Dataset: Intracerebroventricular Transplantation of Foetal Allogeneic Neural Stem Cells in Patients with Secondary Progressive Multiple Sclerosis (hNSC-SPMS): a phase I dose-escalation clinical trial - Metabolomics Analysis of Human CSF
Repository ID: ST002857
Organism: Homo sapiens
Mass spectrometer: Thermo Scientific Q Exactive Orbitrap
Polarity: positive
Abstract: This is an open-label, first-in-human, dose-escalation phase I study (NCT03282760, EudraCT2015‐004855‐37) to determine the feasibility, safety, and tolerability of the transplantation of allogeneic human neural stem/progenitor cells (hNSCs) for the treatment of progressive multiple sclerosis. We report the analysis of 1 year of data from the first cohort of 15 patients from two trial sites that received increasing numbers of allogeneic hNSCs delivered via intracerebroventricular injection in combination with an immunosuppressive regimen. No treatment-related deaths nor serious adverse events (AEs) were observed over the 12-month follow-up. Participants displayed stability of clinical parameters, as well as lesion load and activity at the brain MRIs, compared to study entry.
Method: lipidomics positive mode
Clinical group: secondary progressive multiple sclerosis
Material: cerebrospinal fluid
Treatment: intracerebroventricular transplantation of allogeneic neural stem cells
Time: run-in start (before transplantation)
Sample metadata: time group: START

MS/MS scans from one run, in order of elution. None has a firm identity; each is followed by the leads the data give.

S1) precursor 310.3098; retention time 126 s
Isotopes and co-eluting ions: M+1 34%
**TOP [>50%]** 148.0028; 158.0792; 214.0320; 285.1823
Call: Best ion formula, uncertain: C20H40NO+. This scan alone may not settle the call. Some main peaks are unassigned, so the spectrum may be mixed.

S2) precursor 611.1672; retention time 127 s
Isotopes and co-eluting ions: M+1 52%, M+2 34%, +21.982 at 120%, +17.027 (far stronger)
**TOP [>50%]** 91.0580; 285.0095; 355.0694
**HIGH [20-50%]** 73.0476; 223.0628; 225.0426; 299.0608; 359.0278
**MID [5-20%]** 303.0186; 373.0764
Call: Reads as siloxane background ion.

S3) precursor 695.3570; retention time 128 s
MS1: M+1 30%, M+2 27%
**TOP [>50%]** 59.0613 [C2H7N2+]
**MID [5-20%]** 58.9332; 192.0365; 257.8123; 449.2958; 477.7859; 477.8538; 504.5886; 521.4543
Call: Best ion formula, uncertain: C35H57N2O8P2+. This ion alone may not settle the call.

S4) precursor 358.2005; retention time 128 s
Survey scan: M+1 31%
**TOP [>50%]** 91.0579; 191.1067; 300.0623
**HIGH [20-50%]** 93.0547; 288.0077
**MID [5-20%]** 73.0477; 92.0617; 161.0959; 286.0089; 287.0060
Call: Composition C21H28NO4+; not identified further. Some main peaks are unassigned, so the spectrum may be mixed.

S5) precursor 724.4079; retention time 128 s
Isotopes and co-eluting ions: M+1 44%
**TOP [>50%]** 88.1126 [C5H14N+]
**MID [5-20%]** 65.0311; 343.4107; 437.9710; 616.4736
Call: Best ion formula, uncertain: C42H54N5O6+.

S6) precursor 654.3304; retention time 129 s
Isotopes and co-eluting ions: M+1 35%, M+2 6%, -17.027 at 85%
**TOP [>50%]** 581.2420 [C29H43O8P2+ (C4H11N lost)]
**HIGH [20-50%]** 337.0229; 525.1807 [C25H35O8P2+ (C8H19N lost)]; 637.3068 [C33H51O8P2+ (NH3 lost)]
**MID [5-20%]** 57.0708 [C4H9+]; 147.1166 [C11H15+]; 201.9601; 214.0465; 380.4132; 393.0851 [C15H23O8P2+]
Call: Tentatively CC(C)(C)c1ccc(OP2(=O)OCC3(CO2)COP(=O)(Oc2ccc(C(C)(C)C)cc2C(C)(C)C)OC3)c(C(C)(C)C)c1 (C33H50O8P2, [M+NH4]+). Class: Organic phosphoric acids and derivatives.
Candidates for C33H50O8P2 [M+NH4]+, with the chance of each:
  CC(C)(C)c1ccc(OP2(=O)OCC3(CO2)COP(=O)(Oc2ccc(C(C)(C)C)cc2C(C)(C)C)OC3)c(C(C)(C)C)c1 (0.64)
  not listed (0.36)

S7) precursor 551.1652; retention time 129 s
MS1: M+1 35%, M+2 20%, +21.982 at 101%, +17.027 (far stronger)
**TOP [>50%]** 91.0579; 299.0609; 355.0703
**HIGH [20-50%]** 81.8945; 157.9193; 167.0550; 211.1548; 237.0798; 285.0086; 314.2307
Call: Reads as siloxane background ion.

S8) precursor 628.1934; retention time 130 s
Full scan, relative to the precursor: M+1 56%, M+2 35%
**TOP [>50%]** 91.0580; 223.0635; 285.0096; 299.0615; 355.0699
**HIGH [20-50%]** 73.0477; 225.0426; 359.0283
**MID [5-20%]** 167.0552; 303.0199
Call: Reads as siloxane background ion.

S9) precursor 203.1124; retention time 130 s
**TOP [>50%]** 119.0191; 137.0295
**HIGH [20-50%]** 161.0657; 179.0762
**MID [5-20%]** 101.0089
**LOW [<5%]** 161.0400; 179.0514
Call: Reads as magnesium adduct ion (MgC8H19O4+).

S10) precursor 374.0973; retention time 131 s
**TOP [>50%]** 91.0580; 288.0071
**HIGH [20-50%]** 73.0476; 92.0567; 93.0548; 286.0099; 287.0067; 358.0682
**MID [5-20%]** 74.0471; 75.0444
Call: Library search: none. No formula scored well.

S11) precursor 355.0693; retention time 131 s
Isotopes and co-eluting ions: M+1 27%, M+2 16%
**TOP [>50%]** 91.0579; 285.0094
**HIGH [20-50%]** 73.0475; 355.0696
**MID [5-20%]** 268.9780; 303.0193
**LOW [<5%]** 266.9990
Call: Reads as siloxane background ion.

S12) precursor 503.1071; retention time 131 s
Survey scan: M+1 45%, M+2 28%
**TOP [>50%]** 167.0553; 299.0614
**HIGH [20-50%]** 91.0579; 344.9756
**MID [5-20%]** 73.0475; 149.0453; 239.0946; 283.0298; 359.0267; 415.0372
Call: Reads as siloxane background ion.

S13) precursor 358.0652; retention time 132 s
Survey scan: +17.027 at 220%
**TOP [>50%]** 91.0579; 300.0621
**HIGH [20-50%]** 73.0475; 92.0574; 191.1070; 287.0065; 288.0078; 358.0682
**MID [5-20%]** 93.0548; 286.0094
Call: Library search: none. No formula scored well.

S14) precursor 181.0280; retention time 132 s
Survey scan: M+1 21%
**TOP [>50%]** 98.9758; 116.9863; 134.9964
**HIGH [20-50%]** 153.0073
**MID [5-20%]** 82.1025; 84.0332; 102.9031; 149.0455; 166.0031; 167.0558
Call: Reads as calcium adduct ion (CaC6H9N2O2+).

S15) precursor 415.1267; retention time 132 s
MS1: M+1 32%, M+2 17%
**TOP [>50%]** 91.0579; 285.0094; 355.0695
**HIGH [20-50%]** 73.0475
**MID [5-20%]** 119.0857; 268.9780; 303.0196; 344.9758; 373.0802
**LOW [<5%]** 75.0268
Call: Reads as siloxane background ion.

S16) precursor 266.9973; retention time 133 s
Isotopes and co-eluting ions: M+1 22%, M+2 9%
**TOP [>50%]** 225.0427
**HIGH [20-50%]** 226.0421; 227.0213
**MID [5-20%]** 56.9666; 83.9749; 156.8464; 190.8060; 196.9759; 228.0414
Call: Reads as siloxane background ion.

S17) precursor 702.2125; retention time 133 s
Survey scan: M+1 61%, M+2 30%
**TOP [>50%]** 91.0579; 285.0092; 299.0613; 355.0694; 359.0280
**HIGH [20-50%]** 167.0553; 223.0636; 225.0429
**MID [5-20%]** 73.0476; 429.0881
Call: Reads as siloxane background ion.

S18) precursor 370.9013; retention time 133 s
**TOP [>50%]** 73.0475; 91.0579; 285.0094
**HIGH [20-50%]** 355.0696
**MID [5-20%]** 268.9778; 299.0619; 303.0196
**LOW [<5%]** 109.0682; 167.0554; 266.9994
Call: Reads as siloxane background ion. The spectrum may be mixed.

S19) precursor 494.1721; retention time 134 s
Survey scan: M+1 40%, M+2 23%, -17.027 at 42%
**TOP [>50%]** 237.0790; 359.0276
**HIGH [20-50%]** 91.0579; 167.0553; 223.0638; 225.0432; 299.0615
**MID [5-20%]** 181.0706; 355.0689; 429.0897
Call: Reads as siloxane background ion.

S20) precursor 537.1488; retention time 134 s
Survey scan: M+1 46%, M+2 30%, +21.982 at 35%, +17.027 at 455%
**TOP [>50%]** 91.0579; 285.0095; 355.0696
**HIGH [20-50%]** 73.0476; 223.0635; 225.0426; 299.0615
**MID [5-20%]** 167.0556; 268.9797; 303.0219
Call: Reads as siloxane background ion.

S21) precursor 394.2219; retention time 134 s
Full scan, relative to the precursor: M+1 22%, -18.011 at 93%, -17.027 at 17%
**TOP [>50%]** 209.1171 [C12H17O3+ (piece *C(C)(C)c1ccc(OCC(O)CO)cc1)]
**HIGH [20-50%]** 135.0805 [C9H11O+]
**MID [5-20%]** 216.0712; 280.0605; 380.4260
Call: [M+NH4]+ of C21H28O6, probably Bisphenol A bis(2,3-dihydroxypropyl) ether, CC(C)(c1ccc(OCC(O)CO)cc1)c1ccc(OCC(O)CO)cc1. Class: Benzene and substituted derivatives.
Candidates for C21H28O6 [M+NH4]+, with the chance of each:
  Bisphenol A bis(2,3-dihydroxypropyl) ether, CC(C)(c1ccc(OCC(O)CO)cc1)c1ccc(OCC(O)CO)cc1 (0.89)
  not listed (0.11)

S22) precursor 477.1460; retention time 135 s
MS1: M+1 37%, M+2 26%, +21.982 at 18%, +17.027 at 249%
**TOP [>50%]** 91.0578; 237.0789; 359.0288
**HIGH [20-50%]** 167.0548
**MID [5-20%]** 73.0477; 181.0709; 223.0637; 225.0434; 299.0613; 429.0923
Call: Reads as siloxane background ion.

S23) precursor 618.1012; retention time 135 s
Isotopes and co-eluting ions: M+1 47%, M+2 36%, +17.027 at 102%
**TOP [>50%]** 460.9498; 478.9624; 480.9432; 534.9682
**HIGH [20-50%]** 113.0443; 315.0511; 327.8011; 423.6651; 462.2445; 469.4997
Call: Reads as inorganic or metal-containing ion.

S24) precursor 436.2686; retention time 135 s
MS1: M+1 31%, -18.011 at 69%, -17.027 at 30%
**TOP [>50%]** 209.1163 [C12H17O3+]
**HIGH [20-50%]** 135.0806 [C9H11O+]
**MID [5-20%]** 288.0693; 409.9656
Call: [M+NH4]+ of C24H34O6, probably CC(C)OCC(O)COc1ccc(C(C)(C)c2ccc(OCC(O)CO)cc2)cc1. Class: Benzene and substituted derivatives. This scan alone may not settle the call.
Candidates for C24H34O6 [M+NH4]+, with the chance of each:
  CC(C)OCC(O)COc1ccc(C(C)(C)c2ccc(OCC(O)CO)cc2)cc1 (0.73)
  not listed (0.27)

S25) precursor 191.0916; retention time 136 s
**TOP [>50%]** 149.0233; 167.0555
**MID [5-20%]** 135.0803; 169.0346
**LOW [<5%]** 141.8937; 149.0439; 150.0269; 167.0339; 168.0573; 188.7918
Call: Reads as siloxane background ion. The spectrum may be mixed.

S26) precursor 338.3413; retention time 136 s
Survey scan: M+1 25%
**TOP [>50%]** 299.0616
**HIGH [20-50%]** 83.0861 [C6H11+]; 97.1016 [C7H13+]; 338.3425 [C22H44NO+ (precursor)]
**MID [5-20%]** 57.0707 [C4H9+]; 69.0706 [C5H9+]; 71.0863 [C5H11+]; 95.0860 [C7H11+]; 109.1014 [C8H13+]; 111.1171 [C8H15+]
Call: Composition C22H44NO+; not identified further. Class: Fatty Acyls.

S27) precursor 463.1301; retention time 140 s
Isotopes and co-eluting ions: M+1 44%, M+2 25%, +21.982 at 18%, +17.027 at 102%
**TOP [>50%]** 91.0579 [C4H11S+]; 359.0279
**HIGH [20-50%]** 73.0476; 167.0554
**MID [5-20%]** 149.0448; 225.0428; 285.0080; 342.9970; 344.9761
**LOW [<5%]** 299.0614
Call: Best ion formula, uncertain: C23H22F3N2O3S+. Class: Organooxygen compounds.

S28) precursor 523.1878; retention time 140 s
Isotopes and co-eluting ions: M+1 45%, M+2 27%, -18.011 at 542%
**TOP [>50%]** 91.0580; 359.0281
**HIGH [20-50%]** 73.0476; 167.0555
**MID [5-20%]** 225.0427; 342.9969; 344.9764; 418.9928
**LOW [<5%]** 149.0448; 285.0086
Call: Reads as siloxane background ion.

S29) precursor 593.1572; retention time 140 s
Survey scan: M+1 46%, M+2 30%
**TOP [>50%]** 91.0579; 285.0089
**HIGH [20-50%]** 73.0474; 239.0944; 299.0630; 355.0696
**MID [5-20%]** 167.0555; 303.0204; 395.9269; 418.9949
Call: Reads as siloxane background ion.

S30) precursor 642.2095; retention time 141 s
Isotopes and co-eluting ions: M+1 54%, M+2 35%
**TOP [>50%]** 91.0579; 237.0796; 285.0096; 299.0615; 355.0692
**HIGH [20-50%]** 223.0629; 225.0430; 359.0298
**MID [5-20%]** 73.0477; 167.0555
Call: Reads as siloxane background ion.

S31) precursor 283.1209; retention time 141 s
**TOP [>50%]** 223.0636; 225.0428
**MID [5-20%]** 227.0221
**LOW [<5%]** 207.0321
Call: Reads as siloxane background ion.

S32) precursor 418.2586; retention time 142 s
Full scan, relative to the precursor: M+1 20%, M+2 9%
**TOP [>50%]** 91.0579; 135.0805 [C9H11O+]; 191.1064 [C12H15O2+]; 358.0662
**HIGH [20-50%]** 93.0551 [C3H9O3+]; 117.0553 [C5H9O3+]; 148.9083; 209.1174 [C12H17O3+]; 287.0063; 347.9771
Call: Ion C24H36NO5+, likely [M+NH4]+ of C24H32O5; structure open.
Candidates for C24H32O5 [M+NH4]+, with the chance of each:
  CC(C)OCC(O)COc1ccc(C(C)(C)c2ccc(OCC3CO3)cc2)cc1 (in silico) (0.09)
  CCCOCC(O)COc1ccc(C(C)(C)c2ccc(OCC3CO3)cc2)cc1 (0.05)
  not listed (0.86)

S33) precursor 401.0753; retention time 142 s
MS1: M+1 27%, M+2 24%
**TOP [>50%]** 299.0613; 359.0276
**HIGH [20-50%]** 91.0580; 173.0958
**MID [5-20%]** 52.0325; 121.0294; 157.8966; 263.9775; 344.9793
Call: Reads as siloxane background ion.

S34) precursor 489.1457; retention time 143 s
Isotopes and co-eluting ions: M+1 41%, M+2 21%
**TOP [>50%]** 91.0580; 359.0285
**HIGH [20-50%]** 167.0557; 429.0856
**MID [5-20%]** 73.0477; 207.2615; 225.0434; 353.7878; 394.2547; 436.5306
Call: Reads as siloxane background ion.
